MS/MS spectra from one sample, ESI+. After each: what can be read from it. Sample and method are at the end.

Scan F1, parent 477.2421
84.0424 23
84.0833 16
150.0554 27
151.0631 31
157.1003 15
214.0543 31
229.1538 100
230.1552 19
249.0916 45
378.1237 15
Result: Ion C20H37N4O7S+, likely [M+H]+ of C20H36N4O7S; structure open. This scan alone may not settle the call. RT = 120 s

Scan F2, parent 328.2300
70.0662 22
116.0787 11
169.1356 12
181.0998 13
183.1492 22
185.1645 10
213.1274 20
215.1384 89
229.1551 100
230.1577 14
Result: Tentative composition C21H30NO2+. This spectrum alone may not be enough to confirm it. Much of the strong signal is not assigned to this ion. RT = 130 s

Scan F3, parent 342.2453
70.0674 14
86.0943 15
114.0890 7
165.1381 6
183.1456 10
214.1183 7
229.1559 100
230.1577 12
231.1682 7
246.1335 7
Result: Tentative composition C22H32NO2+. This scan alone may not settle the call. RT = 141 s

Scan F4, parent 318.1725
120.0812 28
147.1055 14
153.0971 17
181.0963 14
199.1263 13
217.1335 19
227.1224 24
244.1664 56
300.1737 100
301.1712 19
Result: Tentative composition C18H24NO4+. This scan alone may not settle the call. Much of the strong signal is not assigned to this ion. RT = 120 s

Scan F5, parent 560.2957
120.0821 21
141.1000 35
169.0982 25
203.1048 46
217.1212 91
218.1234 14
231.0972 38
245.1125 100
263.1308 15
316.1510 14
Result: Ion C24H42N5O10+, likely [M+H]+ of C24H41N5O10; structure open. This scan alone may not settle the call. RT = 130 s.
Possible structures for C24H41N5O10 [M+H]+ (probability): CCC(C)C(NC(=O)C(CCC(=O)O)NC(=O)C(N)C(C)O)C(=O)N1CCCC1C(=O)NC(C(=O)O)C(C)O (in silico): 0.09 | CC(C)CC(NC(=O)C(CCC(=O)O)NC(=O)C(N)C(C)O)C(=O)N1CCCC1C(=O)NC(C(=O)O)C(C)O (in silico): 0.05 | not listed: 0.86

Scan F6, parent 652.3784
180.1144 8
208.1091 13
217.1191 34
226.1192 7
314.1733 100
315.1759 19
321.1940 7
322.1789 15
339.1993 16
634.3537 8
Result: Fragment formulas: 634.3537 C30H48N7O8+, 226.1192 C10H16N3O3+, 208.1091 C10H14N3O2+. Ion C30H50N7O9+, likely [M+H]+ of C30H49N7O9; structure open. Likely class: Polypeptides. RT = 125 s.
Possible structures for C30H49N7O9 [M+H]+ (probability): CC(C)CC(NC(=O)C1CCCN1C(=O)C(N)CCC(N)=O)C(=O)N1CCCC1C(=O)N1CCCC1C(=O)NC(C(=O)O)C(C)O (in silico): 0.13 | not listed: 0.87

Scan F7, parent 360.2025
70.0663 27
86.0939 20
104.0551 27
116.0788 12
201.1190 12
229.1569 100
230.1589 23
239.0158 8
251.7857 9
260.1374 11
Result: Tentative composition C13H26N7O5+. This spectrum alone may not be enough to confirm it. RT = 142 s

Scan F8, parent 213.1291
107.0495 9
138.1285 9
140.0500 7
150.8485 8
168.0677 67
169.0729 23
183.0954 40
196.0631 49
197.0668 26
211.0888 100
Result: Tentative composition C15H17O+. Possibly formed in the source. Much of the strong signal is not assigned to this ion. RT = 118 s

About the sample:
Source: Pseudomonas aeruginosa
Acquired on: microTOF LC
This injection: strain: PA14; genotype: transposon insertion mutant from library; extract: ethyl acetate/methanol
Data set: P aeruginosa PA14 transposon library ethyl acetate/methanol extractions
Keywords: proteomics
